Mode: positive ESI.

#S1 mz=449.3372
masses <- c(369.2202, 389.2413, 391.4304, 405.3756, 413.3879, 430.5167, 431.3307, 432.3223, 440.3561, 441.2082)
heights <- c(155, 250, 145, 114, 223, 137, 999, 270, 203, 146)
Best ion formula, uncertain: C26H45N2O4+. Some main peaks are unassigned, so the spectrum may be mixed. Retention time: 11.1 min.

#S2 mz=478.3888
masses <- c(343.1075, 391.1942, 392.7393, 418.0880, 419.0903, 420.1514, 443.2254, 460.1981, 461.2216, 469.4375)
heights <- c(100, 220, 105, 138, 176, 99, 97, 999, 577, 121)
Best ion formula, uncertain: C29H52NO4+. This scan alone may not settle the call. Some main peaks are unassigned, so the spectrum may be mixed. Retention time: 11.2 min.

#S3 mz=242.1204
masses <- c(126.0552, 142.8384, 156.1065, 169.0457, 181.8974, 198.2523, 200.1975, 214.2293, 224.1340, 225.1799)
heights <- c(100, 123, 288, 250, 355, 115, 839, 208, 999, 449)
Best ion formula, uncertain: C12H20NO2S+. This scan alone may not settle the call. Some main peaks are unassigned, so the spectrum may be mixed. Retention time: 11.4 min.

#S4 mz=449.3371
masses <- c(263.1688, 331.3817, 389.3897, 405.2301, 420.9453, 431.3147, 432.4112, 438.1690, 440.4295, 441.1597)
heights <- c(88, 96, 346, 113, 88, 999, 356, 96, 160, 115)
Best ion formula, uncertain: C26H45N2O4+. This scan alone may not settle the call. Some main peaks are unassigned, so the spectrum may be mixed. Retention time: 11.5 min.

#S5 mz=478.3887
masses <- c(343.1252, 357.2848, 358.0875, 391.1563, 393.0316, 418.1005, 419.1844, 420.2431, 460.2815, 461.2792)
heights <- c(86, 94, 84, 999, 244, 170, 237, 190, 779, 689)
Best ion formula, uncertain: C29H52NO4+. This scan alone may not settle the call. Some main peaks are unassigned, so the spectrum may be mixed. Retention time: 11.6 min.

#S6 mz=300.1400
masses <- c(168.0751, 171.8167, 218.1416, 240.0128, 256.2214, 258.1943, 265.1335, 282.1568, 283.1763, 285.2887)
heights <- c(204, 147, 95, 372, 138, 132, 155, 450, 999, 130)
Best ion formula, uncertain: C10H18N7O4+. This scan alone may not settle the call. Some main peaks are unassigned, so the spectrum may be mixed. Retention time: 11.6 min.

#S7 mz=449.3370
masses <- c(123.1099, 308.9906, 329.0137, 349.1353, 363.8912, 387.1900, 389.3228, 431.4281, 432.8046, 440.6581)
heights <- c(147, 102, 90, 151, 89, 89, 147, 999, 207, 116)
The ion is C26H45N2O4+. This scan alone may not settle the call. Some main peaks are unassigned, so the spectrum may be mixed. Retention time: 11.7 min.

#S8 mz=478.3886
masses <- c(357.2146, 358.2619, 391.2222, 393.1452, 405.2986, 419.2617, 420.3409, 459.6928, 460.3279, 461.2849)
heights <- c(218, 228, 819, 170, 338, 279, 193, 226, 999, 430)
Best ion formula, uncertain: C29H52NO4+. This scan alone may not settle the call. Some main peaks are unassigned, so the spectrum may be mixed. Retention time: 11.7 min.

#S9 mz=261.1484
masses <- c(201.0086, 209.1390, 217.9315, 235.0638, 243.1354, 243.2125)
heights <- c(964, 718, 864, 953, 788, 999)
Best ion formula, uncertain: C16H21O3+. This scan alone may not settle the call. Retention time: 11.8 min.

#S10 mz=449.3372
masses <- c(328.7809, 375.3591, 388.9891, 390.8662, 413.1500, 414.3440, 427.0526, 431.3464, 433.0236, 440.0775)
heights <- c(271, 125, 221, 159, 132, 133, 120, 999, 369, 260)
Best ion formula, uncertain: C26H45N2O4+. This scan alone may not settle the call. Some main peaks are unassigned, so the spectrum may be mixed. Retention time: 11.9 min.

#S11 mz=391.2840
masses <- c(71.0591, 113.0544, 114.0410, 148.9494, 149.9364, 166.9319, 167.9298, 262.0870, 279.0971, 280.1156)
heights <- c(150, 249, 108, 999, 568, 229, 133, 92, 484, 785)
Best ion formula, uncertain: C24H39O4+. This scan alone may not settle the call. Some main peaks are unassigned, so the spectrum may be mixed. Retention time: 12.1 min.

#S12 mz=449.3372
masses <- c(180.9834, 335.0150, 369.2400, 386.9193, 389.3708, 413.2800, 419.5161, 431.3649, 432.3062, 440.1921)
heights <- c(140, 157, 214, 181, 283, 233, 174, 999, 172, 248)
Best ion formula, uncertain: C26H45N2O4+. This scan alone may not settle the call. Some main peaks are unassigned, so the spectrum may be mixed. Retention time: 12.1 min.

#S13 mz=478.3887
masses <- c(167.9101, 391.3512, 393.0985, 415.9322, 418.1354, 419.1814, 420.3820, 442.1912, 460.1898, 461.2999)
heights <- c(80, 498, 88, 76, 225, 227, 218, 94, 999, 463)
Best ion formula, uncertain: C29H52NO4+. This scan alone may not settle the call. Some main peaks are unassigned, so the spectrum may be mixed. Retention time: 12.2 min.

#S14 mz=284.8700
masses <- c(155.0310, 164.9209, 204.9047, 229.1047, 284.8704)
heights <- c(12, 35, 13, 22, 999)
Likely inorganic or metal-containing ion. Retention time: 12.3 min.

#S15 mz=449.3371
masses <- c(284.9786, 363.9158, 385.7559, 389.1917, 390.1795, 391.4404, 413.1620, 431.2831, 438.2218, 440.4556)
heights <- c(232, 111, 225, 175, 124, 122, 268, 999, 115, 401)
Best ion formula, uncertain: C26H45N2O4+. This scan alone may not settle the call. Some main peaks are unassigned, so the spectrum may be mixed. Retention time: 12.5 min.

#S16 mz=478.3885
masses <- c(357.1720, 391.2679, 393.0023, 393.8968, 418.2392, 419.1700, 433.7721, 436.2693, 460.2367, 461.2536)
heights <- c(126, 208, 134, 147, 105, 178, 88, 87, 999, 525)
Best ion formula, uncertain: C29H52NO4+. This scan alone may not settle the call. Some main peaks are unassigned, so the spectrum may be mixed. Retention time: 12.5 min.

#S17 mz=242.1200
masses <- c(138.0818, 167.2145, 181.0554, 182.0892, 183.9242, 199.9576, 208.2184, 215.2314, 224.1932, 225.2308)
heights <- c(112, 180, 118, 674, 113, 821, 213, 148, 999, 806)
Best ion formula, uncertain: C12H20NO2S+. This scan alone may not settle the call. Some main peaks are unassigned, so the spectrum may be mixed. Retention time: 12.6 min.

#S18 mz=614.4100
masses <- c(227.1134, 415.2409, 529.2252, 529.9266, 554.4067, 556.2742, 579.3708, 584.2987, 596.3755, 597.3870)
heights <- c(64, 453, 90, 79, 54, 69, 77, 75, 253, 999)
Neutral losses: NH3 to 597.3870. Retention time: 12.6 min.

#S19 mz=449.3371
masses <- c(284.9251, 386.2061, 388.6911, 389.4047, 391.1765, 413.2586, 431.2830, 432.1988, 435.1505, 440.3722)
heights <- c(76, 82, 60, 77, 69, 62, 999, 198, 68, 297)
Best ion formula, uncertain: C26H45N2O4+. This scan alone may not settle the call. Some main peaks are unassigned, so the spectrum may be mixed. Retention time: 12.7 min.

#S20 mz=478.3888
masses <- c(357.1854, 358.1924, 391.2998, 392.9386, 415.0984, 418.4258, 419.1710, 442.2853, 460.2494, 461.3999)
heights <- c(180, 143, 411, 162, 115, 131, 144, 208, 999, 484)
Best ion formula, uncertain: C29H52NO4+. Some main peaks are unassigned, so the spectrum may be mixed. Retention time: 12.7 min.

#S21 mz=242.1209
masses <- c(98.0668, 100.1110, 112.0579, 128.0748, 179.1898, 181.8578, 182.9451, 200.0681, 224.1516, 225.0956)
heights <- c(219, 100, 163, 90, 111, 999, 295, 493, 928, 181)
Neutral losses: NH3 to 225.0956. Best ion formula, uncertain: C12H20NO2S+. This scan alone may not settle the call. Some main peaks are unassigned, so the spectrum may be mixed. Retention time: 12.8 min.

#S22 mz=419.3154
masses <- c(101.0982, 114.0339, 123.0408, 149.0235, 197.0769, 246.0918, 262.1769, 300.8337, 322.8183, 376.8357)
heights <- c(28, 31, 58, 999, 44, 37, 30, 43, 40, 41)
Likely formula C26H42O4 ([M+H]+, ion C26H43O4+). Likely class: Benzene and substituted derivatives. This scan alone may not settle the call. Retention time: 13.0 min.
Chance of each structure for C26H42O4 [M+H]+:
  Diisononyl phthalate, CC(C)CCCCCCOC(=O)c1ccccc1C(=O)OCCCCCCC(C)C 9%
  Octyl decyl phthalate, CCCCCCCCCCOC(=O)c1ccccc1C(=O)OCCCCCCCC 5%
  Dinonyl phthalate, CCCCCCCCCOC(=O)c1ccccc1C(=O)OCCCCCCCCC 4%
  1-O-heptyl 2-O-(9-methyldecyl) benzene-1,2-dicarboxylate, CCCCCCCOC(=O)c1ccccc1C(=O)OCCCCCCCCC(C)C 3%
  not listed 79%

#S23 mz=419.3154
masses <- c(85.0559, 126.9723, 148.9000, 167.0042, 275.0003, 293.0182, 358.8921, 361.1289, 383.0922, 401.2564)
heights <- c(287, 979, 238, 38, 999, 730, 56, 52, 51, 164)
Best ion formula, uncertain: C26H43O4+. This scan alone may not settle the call. Some main peaks are unassigned, so the spectrum may be mixed. Retention time: 13.1 min.

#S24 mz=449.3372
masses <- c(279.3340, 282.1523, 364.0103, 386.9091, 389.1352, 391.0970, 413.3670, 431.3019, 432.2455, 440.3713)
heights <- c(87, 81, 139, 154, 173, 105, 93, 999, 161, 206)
Best ion formula, uncertain: C26H45N2O4+. Retention time: 13.1 min.

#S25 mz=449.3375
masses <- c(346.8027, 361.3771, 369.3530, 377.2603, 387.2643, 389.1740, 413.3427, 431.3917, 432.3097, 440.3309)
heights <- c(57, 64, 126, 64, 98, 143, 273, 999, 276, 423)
Neutral losses: NH3 to 432.3097. Best ion formula, uncertain: C26H45N2O4+. This scan alone may not settle the call. Some main peaks are unassigned, so the spectrum may be mixed. Retention time: 13.3 min.

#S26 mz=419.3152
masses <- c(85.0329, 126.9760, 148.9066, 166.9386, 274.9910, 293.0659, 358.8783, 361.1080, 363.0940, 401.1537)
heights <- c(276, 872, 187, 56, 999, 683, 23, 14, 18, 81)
Best ion formula, uncertain: C26H43O4+. This scan alone may not settle the call. Some main peaks are unassigned, so the spectrum may be mixed. Retention time: 13.4 min.

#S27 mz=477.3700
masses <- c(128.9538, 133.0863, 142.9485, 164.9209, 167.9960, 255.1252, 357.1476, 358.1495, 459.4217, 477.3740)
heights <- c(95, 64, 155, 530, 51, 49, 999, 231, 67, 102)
Best ion formula, uncertain: C28H49N2O4+. This scan alone may not settle the call. Some main peaks are unassigned, so the spectrum may be mixed. Retention time: 13.7 min.

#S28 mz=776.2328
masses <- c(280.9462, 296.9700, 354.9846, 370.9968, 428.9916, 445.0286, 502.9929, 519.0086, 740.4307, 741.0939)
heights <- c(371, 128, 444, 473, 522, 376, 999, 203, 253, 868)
Likely siloxane background ion. This scan alone may not settle the call. Retention time: 13.8 min.

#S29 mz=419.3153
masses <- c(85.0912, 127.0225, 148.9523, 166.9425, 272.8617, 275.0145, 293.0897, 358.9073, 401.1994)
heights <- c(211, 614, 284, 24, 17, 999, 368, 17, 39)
The ion is C26H43O4+. This scan alone may not settle the call. Some main peaks are unassigned, so the spectrum may be mixed. Retention time: 13.9 min.

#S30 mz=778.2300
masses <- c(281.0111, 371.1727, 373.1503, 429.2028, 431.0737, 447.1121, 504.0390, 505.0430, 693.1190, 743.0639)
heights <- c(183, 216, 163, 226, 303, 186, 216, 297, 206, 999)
Likely siloxane background ion. This scan alone may not settle the call. Retention time: 14.0 min.

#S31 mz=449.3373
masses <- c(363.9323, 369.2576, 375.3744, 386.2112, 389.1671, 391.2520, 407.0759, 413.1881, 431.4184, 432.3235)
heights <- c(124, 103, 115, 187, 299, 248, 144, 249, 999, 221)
Best ion formula, uncertain: C26H45N2O4+. This scan alone may not settle the call. Some main peaks are unassigned, so the spectrum may be mixed. Retention time: 14.0 min.

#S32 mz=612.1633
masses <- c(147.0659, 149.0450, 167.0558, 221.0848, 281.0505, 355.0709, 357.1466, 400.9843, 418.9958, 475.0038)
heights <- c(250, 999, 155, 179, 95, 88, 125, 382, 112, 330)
Likely siloxane background ion. Retention time: 14.1 min.

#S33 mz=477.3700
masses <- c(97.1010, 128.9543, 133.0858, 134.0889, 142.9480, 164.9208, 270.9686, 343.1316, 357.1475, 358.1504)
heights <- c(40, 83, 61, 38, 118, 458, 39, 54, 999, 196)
Best ion formula, uncertain: C28H49N2O4+. This scan alone may not settle the call. Some main peaks are unassigned, so the spectrum may be mixed. Retention time: 14.2 min.

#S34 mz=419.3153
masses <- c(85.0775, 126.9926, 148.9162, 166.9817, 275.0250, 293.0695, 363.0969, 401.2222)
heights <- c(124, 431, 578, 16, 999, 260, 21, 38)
Best ion formula, uncertain: C26H43O4+. This scan alone may not settle the call. Some main peaks are unassigned, so the spectrum may be mixed. Retention time: 14.3 min.

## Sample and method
MS platform: LTQ Velos ETD
Study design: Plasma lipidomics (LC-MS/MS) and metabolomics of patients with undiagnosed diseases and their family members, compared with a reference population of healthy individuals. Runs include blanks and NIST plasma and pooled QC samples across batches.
Sample metadata: method: LC-MS/MS lipidomics, positive mode; run type: blank
Project: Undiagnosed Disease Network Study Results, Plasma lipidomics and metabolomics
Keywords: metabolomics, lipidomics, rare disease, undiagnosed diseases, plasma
